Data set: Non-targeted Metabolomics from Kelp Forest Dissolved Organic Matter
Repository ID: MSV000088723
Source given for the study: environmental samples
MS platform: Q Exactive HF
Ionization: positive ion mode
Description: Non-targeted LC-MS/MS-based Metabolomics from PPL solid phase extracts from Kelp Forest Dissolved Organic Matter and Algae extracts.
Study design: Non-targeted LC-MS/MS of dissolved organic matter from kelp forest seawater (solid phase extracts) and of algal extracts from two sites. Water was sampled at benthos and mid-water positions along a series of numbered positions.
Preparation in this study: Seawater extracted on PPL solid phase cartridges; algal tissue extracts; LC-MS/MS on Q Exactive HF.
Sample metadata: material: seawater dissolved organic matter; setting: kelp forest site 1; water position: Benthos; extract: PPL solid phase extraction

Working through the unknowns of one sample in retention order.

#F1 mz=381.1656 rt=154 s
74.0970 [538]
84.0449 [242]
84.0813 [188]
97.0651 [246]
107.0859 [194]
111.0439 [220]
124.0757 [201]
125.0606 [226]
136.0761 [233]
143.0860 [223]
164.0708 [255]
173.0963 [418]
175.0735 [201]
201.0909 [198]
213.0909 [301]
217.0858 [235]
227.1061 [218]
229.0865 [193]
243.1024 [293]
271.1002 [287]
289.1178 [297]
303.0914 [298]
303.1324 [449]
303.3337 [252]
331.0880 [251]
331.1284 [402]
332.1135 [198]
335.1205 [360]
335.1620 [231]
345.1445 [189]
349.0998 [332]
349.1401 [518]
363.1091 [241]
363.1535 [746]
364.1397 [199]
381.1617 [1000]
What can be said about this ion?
Tentative composition C18H25N2O7+. Another ion of the same compound would help confirm this.
Assigned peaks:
- 74.0970 C4H12N+
- 84.0449 C4H6NO+
- 84.0813 C5H10N+
- 97.0651 C6H9O+
- 107.0859 C8H11+
- 111.0439 C6H7O2+
- 124.0757 C7H10NO+
- 125.0606 C7H9O2+
- 136.0761 C8H10NO+
- 143.0860 C11H11+
- 164.0708 C9H10NO2+
- 173.0963 C12H13O+
- 201.0909 C13H13O2+
- 213.0909 C14H13O2+
- 217.0858 C13H13O3+
- 227.1061 C15H15O2+
- 229.0865 C14H13O3+
- 243.1024 C15H15O3+
- 303.1324 C13H21NO7+•
- 332.1135 C17H18NO6+ (loss of CH7NO)
- 345.1445 C18H21N2O5+ (loss of 2 H2O)
- 349.1401 C17H21N2O6+ (loss of CH4O)
- 364.1397 C18H22NO7+ (loss of NH3)

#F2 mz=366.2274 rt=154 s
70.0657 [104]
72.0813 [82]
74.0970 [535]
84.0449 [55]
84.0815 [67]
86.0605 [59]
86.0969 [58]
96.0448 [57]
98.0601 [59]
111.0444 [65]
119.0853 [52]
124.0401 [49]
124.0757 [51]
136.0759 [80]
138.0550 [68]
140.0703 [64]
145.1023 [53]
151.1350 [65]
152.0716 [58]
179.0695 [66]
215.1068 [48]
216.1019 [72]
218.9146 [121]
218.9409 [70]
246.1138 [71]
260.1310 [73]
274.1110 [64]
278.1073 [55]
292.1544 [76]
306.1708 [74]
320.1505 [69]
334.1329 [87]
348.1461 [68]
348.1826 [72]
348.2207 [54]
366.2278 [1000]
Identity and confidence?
Likely formula C20H31NO5 ([M+H]+, ion C20H32NO5+).
Assigned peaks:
- 70.0657 C4H8N+
- 72.0813 C4H10N+
- 74.0970 C4H12N+
- 84.0449 C4H6NO+
- 84.0815 C5H10N+
- 86.0605 C4H8NO+
- 86.0969 C5H12N+
- 96.0448 C5H6NO+
- 98.0601 C5H8NO+
- 111.0444 C6H7O2+
- 119.0853 C9H11+
- 124.0401 C6H6NO2+
- 124.0757 C7H10NO+
- 136.0759 C8H10NO+
- 138.0550 C7H8NO2+
- 140.0703 C7H10NO2+
- 145.1023 C11H13+
- 152.0716 C8H10NO2+
- 292.1544 C16H22NO4+ (loss of C4H10O)
- 306.1708 C17H24NO4+ (loss of C3H8O)
- 366.2278 C20H32NO5+ precursor
Chance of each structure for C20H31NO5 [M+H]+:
- CC(C)C(=O)Oc1cc(OC(=O)C(C)C)cc(C(O)CNC(C)(C)C)c1: 0.20
- none of these: 0.80

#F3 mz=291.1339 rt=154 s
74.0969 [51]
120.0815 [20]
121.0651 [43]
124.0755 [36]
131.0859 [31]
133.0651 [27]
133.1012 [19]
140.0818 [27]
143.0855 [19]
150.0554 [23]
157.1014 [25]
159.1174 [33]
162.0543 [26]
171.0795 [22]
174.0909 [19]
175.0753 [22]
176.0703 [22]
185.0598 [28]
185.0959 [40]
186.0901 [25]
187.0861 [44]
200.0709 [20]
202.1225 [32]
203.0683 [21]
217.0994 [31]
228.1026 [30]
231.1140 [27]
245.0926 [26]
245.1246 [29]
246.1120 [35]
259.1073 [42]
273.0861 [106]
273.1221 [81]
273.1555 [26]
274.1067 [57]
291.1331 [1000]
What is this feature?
Tentative composition C15H19N2O4+.
Assigned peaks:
- 74.0969 C4H12N+
- 120.0815 C8H10N+
- 121.0651 C8H9O+
- 124.0755 C7H10NO+
- 131.0859 C10H11+
- 133.0651 C9H9O+
- 133.1012 C10H13+
- 143.0855 C11H11+
- 150.0554 C8H8NO2+
- 157.1014 C12H13+
- 159.1174 C12H15+
- 162.0543 C9H8NO2+
- 174.0909 C11H12NO+
- 175.0753 C11H11O2+
- 176.0703 C10H10NO2+
- 185.0598 C12H9O2+
- 185.0959 C13H13O+
- 187.0861 C11H11N2O+
- 200.0709 C12H10NO2+ (loss of C3H9NO2)
- 202.1225 C13H16NO+ (loss of C2H3NO3)
- 228.1026 C14H14NO2+ (loss of CH5NO2)
- 231.1140 C13H15N2O2+ (loss of C2H4O2)
- 245.0926 C13H13N2O3+ (loss of C2H6O)
- 259.1073 C14H15N2O3+ (loss of CH4O)
- 291.1331 C15H19N2O4+ precursor

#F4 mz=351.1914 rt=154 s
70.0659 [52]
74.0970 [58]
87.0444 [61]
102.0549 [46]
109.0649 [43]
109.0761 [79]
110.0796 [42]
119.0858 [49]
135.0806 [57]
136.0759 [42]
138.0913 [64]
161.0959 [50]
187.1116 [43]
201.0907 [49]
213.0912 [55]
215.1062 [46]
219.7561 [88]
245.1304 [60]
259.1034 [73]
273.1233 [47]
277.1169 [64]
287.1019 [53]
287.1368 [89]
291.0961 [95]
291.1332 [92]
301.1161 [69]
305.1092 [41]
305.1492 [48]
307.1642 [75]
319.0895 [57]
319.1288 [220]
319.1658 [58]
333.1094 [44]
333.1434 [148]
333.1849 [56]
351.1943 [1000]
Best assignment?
Precursor loses CH4O to 319.1658, C2H6O to 305.1492. Small ions: 138.0913 C8H12NO+, 136.0759 C8H10NO+, 135.0806 C9H11O+, 119.0858 C9H11+, 109.0761 C6H9N2+, 109.0649 C7H9O+, 102.0549 C4H8NO2+, 87.0444 C4H7O2+, 74.0970 C4H12N+. Often a marker: 136.0759 (tyrosine immonium); isomers are possible.

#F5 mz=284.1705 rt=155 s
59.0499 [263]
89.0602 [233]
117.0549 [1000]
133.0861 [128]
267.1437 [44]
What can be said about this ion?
Tentatively COC(=O)COCCOCCOCCOCCO (C11H22O7, [M+NH4]+). Class: Carboxylic acids and derivatives.
Assigned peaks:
- 59.0499 C3H7O+
- 89.0602 C4H9O2+
- 117.0549 C5H9O3+
- 133.0861 C6H13O3+
- 267.1437 C11H23O7+ (loss of NH3)
Chance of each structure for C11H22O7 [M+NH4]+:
- COC(=O)COCCOCCOCCOCCO: 0.68
- none of these: 0.32

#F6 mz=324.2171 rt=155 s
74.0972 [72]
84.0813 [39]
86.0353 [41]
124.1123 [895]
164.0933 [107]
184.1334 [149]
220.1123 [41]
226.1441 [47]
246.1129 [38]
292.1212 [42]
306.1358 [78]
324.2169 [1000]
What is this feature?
Tentative composition C18H30NO4+. This spectrum alone may not be enough to confirm it.
Assigned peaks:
- 184.1334 C10H18NO2+
- 226.1441 C12H20NO3+ (loss of C6H10O)
- 324.2169 C18H30NO4+ precursor

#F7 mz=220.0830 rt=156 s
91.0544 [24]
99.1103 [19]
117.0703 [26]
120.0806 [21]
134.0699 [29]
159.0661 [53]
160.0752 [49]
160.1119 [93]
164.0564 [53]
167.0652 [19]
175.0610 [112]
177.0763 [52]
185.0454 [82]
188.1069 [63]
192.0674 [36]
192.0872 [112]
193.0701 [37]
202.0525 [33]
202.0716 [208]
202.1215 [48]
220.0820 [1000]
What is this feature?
Ion formula C9H10N5O2+; adduct and structure open. A better scan would help confirm this.

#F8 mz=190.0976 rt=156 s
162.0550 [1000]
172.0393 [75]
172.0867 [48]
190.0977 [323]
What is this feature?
Tentative composition C10H12N3O+. A better scan would help confirm this. Some main peaks are unassigned, so the spectrum may be mixed.

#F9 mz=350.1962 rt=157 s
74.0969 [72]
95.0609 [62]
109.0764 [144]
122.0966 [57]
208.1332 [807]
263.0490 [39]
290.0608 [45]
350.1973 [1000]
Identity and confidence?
Tentative composition C19H28NO5+.
Assigned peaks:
- 74.0969 C4H12N+
- 122.0966 C8H12N+
- 208.1332 C12H18NO2+
- 350.1973 C19H28NO5+ precursor

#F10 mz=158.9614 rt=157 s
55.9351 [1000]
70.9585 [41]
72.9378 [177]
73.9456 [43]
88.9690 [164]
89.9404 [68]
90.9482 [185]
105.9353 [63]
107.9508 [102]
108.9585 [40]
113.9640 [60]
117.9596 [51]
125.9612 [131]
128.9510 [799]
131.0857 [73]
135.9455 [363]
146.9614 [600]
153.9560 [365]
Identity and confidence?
Likely inorganic or metal-containing ion.

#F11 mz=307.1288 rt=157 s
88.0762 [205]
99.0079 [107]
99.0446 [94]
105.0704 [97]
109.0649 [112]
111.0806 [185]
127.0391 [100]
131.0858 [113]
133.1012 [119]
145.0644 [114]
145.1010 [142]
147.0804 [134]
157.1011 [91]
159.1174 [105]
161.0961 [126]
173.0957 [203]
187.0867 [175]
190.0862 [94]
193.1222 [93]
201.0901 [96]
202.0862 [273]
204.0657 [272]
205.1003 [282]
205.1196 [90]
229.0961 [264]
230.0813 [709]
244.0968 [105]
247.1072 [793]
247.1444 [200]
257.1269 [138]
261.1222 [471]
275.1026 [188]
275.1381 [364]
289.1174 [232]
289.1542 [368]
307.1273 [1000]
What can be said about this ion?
Likely formula C15H18N2O5 ([M+H]+, ion C15H19N2O5+).
Assigned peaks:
- 88.0762 C4H10NO+
- 99.0079 C4H3O3+
- 99.0446 C5H7O2+
- 105.0704 C8H9+
- 109.0649 C7H9O+
- 111.0806 C7H11O+
- 127.0391 C6H7O3+
- 131.0858 C10H11+
- 133.1012 C10H13+
- 145.0644 C10H9O+
- 145.1010 C11H13+
- 147.0804 C10H11O+
- 157.1011 C12H13+
- 159.1174 C12H15+
- 161.0961 C11H13O+
- 173.0957 C12H13O+
- 187.0867 C11H11N2O+
- 190.0862 C11H12NO2+
- 193.1222 C12H17O2+
- 202.0862 C12H12NO2+
- 204.0657 C11H10NO3+
- 230.0813 C13H12NO3+ (loss of C2H7NO2)
- 244.0968 C14H14NO3+ (loss of CH5NO2)
- 247.1072 C13H15N2O3+ (loss of C2H4O2)
- 275.1026 C14H15N2O4+ (loss of CH4O)
- 307.1273 C15H19N2O5+ precursor
Chance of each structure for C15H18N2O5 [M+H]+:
- CC(CC(=O)O)NC(Cc1c[nH]c2ccc(O)cc12)C(=O)O (in silico): 0.07
- O=C(O)CCC(NCCc1c[nH]c2ccc(O)cc12)C(=O)O (in silico): 0.05
- CCC(NC(Cc1c[nH]c2ccc(O)cc12)C(=O)O)C(=O)O: 0.04
- CC(O)C(NC(Cc1c[nH]c2ccccc12)C(=O)O)C(=O)O: 0.03
- none of these: 0.81

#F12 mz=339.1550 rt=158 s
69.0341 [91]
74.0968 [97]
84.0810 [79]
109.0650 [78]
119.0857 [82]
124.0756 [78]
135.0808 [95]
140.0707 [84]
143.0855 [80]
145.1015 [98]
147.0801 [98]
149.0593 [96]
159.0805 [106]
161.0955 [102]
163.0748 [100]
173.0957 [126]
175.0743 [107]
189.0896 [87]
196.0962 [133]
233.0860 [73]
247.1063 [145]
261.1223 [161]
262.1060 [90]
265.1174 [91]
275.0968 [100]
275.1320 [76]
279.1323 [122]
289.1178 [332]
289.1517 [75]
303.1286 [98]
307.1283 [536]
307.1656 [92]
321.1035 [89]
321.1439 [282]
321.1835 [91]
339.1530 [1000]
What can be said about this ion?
Precursor loses CH4O to 307.1283. Small ions: 159.0805 C11H11O+, 145.1015 C11H13+, 143.0855 C11H11+, 140.0707 C7H10NO2+, 135.0808 C9H11O+, 124.0756 C7H10NO+, 119.0857 C9H11+, 109.0650 C7H9O+, 84.0810 C5H10N+, 74.0968 C4H12N+, 69.0341 C4H5O+.

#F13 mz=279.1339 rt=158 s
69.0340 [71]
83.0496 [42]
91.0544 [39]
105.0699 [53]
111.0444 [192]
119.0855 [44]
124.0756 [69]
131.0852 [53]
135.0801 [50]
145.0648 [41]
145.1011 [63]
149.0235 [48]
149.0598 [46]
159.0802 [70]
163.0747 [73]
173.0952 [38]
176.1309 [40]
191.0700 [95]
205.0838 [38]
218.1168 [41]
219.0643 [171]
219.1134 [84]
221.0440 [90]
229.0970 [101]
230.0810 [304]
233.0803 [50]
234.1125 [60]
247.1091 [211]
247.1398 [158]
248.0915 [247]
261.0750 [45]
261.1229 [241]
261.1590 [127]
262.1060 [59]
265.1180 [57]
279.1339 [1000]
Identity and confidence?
Tentative composition C14H19N2O4+.
Assigned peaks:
- 69.0340 C4H5O+
- 83.0496 C5H7O+
- 91.0544 C7H7+
- 105.0699 C8H9+
- 111.0444 C6H7O2+
- 119.0855 C9H11+
- 124.0756 C7H10NO+
- 131.0852 C10H11+
- 135.0801 C9H11O+
- 145.0648 C10H9O+
- 145.1011 C11H13+
- 149.0235 C8H5O3+
- 149.0598 C9H9O2+
- 159.0802 C11H11O+
- 163.0747 C10H11O2+
- 176.1309 C11H16N2+•
- 191.0700 C11H11O3+ (loss of C3H8N2O)
- 219.1134 C12H15N2O2+ (loss of C2H4O2)
- 229.0970 C13H13N2O2+ (loss of CH6O2)
- 230.0810 C13H12NO3+ (loss of CH7NO)
- 233.0803 C13H13O4+ (loss of CH6N2)
- 234.1125 C13H16NO3+ (loss of CH3NO)
- 247.1091 C13H15N2O3+ (loss of CH4O)
- 248.0915 C13H14NO4+ (loss of CH5N)
- 261.1229 C14H17N2O3+ (loss of H2O)
- 265.1180 C13H17N2O4+ (loss of CH2)
- 279.1339 C14H19N2O4+ precursor

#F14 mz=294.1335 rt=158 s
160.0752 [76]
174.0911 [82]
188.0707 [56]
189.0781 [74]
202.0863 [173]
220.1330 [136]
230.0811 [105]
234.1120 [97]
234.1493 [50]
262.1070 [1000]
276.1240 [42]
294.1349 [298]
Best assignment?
Likely formula C15H19NO5 ([M+H]+, ion C15H20NO5+).
Assigned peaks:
- 160.0752 C10H10NO+
- 174.0911 C11H12NO+
- 188.0707 C11H10NO2+
- 202.0863 C12H12NO2+ (loss of C3H8O3)
- 220.1330 C13H18NO2+ (loss of C2H2O3)
- 230.0811 C13H12NO3+ (loss of C2H8O2)
- 234.1120 C13H16NO3+ (loss of C2H4O2)
- 262.1070 C14H16NO4+ (loss of CH4O)
- 276.1240 C15H18NO4+ (loss of H2O)
- 294.1349 C15H20NO5+ precursor

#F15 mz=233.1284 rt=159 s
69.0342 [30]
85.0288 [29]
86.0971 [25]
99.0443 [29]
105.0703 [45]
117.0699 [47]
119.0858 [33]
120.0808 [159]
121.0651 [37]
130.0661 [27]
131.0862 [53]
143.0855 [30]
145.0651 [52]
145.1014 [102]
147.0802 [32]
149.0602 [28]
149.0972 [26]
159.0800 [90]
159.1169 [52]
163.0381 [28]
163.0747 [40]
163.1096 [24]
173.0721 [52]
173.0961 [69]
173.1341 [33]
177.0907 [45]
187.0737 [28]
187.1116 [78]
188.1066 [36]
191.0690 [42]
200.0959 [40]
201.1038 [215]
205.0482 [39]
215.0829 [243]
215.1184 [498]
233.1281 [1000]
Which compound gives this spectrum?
Tentative composition C13H17N2O2+. May be an in-source fragment.
Assigned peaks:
- 69.0342 C4H5O+
- 85.0288 C4H5O2+
- 86.0971 C5H12N+
- 99.0443 C5H7O2+
- 105.0703 C8H9+
- 117.0699 C9H9+
- 119.0858 C9H11+
- 120.0808 C8H10N+
- 121.0651 C8H9O+
- 130.0661 C9H8N+
- 131.0862 C10H11+
- 143.0855 C11H11+ (loss of C2H6N2O2)
- 145.0651 C10H9O+ (loss of C3H8N2O)
- 145.1014 C11H13+ (loss of C2H4N2O2)
- 147.0802 C10H11O+ (loss of C3H6N2O)
- 149.0602 C9H9O2+ (loss of C4H8N2)
- 149.0972 C10H13O+ (loss of C3H4N2O)
- 159.0800 C11H11O+ (loss of C2H6N2O)
- 159.1169 C12H15+ (loss of CH2N2O2)
- 163.0747 C10H11O2+ (loss of C3H6N2)
- 173.0721 C10H9N2O+ (loss of C3H8O)
- 173.0961 C12H13O+ (loss of CH4N2O)
- 177.0907 C11H13O2+ (loss of C2H4N2)
- 188.1066 C12H14NO+ (loss of CH3NO)
- 215.1184 C13H15N2O+ (loss of H2O)
- 233.1281 C13H17N2O2+ precursor
